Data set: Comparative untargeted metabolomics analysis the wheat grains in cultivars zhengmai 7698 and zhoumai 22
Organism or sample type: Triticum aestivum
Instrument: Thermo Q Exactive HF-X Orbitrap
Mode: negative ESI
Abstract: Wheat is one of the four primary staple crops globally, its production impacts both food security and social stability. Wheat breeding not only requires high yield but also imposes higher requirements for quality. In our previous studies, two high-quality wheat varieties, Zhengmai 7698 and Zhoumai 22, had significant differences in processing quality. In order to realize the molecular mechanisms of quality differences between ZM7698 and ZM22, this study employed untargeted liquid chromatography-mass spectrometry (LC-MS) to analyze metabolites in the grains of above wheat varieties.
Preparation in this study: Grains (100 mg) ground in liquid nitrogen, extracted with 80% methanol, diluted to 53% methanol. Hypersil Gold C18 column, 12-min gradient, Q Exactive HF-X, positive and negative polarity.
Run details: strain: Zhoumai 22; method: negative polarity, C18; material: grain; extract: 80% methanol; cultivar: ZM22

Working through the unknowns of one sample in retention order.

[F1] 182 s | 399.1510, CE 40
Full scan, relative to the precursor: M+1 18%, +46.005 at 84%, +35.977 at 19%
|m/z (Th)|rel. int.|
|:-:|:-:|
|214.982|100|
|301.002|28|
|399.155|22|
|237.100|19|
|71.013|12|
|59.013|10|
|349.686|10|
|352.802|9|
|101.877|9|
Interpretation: Best ion formula, uncertain: C15H27O12-.
Candidates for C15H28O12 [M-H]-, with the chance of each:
- CC1OC(OC2C(OCC(O)CO)OC(CO)C(O)C2O)C(O)C(O)C1O 14%
- CC1OC(OC2C(O)C(CO)OC(OCC(O)CO)C2O)C(O)C(O)C1O 4%
- OCCCOCC1(OC2OC(CO)C(O)C(O)C2O)OC(CO)C(O)C1O 4%
- something else 78%
Peak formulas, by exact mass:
- 71.013 = C3H3O2-
- 59.013 = C2H3O2-

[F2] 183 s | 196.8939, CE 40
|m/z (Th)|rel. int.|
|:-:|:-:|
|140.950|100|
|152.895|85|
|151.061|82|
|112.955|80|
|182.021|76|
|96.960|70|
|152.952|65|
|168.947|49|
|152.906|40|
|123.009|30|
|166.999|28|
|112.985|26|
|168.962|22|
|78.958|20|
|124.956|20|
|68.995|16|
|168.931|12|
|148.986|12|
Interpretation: Reads as inorganic or metal-containing ion. The spectrum may be mixed.

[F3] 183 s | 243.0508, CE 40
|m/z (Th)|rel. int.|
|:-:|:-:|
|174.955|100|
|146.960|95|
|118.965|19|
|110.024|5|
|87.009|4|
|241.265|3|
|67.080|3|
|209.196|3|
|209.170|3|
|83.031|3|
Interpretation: Reads as inorganic or metal-containing ion. The spectrum may be mixed.

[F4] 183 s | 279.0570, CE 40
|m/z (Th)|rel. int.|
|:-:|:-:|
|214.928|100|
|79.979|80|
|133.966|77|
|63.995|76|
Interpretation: Reads as inorganic or metal-containing ion. The spectrum may be mixed.

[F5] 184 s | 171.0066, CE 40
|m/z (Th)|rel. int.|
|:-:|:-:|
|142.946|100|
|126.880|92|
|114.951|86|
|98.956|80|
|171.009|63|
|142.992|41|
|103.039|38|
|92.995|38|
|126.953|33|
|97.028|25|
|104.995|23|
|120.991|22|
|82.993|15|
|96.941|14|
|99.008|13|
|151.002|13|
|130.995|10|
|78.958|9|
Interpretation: No confident formula. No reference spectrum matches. The spectrum may be mixed.

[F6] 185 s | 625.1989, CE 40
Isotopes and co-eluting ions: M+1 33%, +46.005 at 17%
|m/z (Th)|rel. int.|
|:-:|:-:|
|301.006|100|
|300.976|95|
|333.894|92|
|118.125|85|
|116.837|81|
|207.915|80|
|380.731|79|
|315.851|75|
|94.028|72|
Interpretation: Best ion formula, uncertain: C25H37O18-. This scan alone may not settle the call. Much of the strong signal is not assigned to this ion.

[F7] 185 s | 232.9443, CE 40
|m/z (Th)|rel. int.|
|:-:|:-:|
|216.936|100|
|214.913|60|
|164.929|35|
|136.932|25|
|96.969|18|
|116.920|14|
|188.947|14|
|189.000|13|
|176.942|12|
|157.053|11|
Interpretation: Reads as inorganic or metal-containing ion. The spectrum may be mixed.

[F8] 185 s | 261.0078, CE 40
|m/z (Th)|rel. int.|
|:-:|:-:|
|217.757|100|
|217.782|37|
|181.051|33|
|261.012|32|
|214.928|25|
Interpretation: Reads as inorganic or metal-containing ion. The spectrum may be mixed.

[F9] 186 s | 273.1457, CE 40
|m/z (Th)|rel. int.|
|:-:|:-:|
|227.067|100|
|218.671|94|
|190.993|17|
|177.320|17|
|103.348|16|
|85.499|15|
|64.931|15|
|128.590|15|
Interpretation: Best ion formula, uncertain: C12H21N2O5-. Much of the strong signal is not assigned to this ion. The spectrum may be mixed.

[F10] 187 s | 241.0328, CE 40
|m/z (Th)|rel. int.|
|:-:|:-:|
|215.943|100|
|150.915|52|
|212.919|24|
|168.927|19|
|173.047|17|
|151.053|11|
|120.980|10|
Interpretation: Best ion formula, uncertain: C8H10NaO7-. This ion alone may not settle the call. Much of the strong signal is not assigned to this ion. The spectrum may be mixed.

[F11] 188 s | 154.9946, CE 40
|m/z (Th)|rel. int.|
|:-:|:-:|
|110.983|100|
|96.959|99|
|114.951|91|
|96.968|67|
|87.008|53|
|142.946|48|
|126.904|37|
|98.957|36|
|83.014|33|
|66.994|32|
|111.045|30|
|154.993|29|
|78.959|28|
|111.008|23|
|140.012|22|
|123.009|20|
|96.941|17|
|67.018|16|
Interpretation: No confident formula. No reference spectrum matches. The spectrum may be mixed.

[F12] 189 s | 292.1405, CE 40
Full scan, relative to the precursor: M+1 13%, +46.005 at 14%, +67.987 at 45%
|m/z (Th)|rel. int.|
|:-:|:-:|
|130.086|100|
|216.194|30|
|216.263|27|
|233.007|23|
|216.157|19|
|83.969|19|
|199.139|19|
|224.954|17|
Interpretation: Best ion formula, uncertain: C12H22NO7-. Much of the strong signal is not assigned to this ion.

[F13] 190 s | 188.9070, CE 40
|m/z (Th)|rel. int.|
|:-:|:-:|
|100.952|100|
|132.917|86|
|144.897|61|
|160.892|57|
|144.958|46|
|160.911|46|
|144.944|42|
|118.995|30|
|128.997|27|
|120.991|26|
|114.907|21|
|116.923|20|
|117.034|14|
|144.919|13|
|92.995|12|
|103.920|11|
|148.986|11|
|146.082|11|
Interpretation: Reads as inorganic or metal-containing ion. The spectrum may be mixed.

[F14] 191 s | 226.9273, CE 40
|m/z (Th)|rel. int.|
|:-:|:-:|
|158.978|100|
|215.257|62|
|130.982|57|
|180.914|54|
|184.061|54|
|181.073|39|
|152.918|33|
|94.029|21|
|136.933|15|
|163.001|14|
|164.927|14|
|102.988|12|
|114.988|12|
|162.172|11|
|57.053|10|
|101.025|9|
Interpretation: Reads as inorganic or metal-containing ion. The spectrum may be mixed.

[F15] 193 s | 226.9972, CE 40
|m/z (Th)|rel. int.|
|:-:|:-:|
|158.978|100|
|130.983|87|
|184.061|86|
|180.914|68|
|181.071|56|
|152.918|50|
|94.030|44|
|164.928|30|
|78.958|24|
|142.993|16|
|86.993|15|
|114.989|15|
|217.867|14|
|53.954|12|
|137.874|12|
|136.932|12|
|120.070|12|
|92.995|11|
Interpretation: Reads as inorganic or metal-containing ion. The spectrum may be mixed.

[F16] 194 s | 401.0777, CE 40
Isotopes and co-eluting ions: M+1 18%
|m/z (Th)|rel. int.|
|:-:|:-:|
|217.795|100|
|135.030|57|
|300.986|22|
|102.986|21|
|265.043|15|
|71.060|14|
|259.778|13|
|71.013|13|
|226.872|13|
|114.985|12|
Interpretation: Reads as inorganic or metal-containing ion.

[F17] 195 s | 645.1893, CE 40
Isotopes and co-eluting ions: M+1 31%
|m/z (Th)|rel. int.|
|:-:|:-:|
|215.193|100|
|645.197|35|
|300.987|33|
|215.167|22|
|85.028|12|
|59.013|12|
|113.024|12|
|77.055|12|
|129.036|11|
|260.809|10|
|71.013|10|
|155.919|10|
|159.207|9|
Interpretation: No confident formula. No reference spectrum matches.

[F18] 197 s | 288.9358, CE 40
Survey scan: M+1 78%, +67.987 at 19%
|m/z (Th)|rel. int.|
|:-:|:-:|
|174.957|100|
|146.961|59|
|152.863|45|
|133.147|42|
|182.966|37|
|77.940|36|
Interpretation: Reads as inorganic or metal-containing ion.

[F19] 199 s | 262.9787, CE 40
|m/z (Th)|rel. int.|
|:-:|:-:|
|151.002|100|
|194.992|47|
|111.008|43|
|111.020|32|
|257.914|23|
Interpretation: No confident formula. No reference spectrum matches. The spectrum may be mixed.

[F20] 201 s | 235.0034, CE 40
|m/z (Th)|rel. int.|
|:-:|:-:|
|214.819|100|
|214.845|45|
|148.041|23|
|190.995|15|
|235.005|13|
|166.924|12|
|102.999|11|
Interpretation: Reads as inorganic or metal-containing ion. The spectrum may be mixed.

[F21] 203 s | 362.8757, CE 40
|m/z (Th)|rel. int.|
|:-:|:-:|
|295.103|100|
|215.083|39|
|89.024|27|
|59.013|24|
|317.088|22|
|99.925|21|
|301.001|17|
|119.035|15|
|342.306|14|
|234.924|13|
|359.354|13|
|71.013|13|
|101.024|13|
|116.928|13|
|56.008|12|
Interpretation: No confident formula. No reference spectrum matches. The spectrum may be mixed.

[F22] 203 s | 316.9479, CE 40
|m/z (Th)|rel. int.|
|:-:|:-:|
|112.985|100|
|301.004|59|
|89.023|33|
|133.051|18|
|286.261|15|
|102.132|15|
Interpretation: No confident formula. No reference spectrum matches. The spectrum may be mixed.

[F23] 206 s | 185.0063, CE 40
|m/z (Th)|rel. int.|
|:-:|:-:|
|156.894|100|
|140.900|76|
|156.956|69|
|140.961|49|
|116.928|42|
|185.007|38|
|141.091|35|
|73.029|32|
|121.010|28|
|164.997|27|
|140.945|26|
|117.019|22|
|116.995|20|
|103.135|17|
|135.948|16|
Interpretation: Reads as inorganic or metal-containing ion. The spectrum may be mixed.

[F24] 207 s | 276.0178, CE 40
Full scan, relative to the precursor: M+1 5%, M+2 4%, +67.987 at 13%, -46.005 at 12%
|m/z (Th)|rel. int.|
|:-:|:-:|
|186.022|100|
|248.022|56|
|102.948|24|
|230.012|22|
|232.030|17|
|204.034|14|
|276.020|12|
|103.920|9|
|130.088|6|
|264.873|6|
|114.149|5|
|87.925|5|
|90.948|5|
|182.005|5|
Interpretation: Ranked ion formulas (unconfirmed): C9H10NO7S-, score 0.35. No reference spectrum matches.

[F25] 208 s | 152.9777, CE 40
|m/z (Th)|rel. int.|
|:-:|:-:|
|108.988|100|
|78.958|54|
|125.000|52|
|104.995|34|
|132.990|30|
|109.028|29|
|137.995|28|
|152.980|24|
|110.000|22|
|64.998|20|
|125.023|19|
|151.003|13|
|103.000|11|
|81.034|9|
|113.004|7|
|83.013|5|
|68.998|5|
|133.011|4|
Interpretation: Precursor loses CO2 to 108.988. No confident formula. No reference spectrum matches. The spectrum may be mixed.
